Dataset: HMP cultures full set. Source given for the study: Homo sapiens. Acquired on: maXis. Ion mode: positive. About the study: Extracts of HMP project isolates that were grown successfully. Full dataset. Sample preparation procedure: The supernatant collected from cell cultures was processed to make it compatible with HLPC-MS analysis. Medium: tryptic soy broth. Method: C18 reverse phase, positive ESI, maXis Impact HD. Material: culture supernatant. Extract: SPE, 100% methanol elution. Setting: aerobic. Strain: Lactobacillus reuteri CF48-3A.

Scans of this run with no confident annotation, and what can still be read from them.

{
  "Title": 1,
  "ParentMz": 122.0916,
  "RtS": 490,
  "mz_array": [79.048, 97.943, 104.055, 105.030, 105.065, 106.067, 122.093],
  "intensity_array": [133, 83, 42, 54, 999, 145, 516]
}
Mass differences fit NH3 to 105.065. By mass alone: 105.065 C3H9N2O2+. Candidate ion formulas, none certain: C3H12N3O2+, score 0.73. Top candidate: [M+H]+ of C3H11N3O2. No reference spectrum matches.

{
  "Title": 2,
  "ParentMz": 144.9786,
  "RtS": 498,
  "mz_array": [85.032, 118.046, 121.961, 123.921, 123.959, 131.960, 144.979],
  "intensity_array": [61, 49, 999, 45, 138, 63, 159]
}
Reads as inorganic or metal-containing ion. This scan alone may not settle the call. Estimated probability 0.57.

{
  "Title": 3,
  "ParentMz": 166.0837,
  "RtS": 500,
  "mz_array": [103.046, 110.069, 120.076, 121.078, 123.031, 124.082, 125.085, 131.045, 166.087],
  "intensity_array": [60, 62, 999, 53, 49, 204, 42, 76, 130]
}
Best ion formula, uncertain: C7H13NNaO2+. This scan alone may not settle the call.
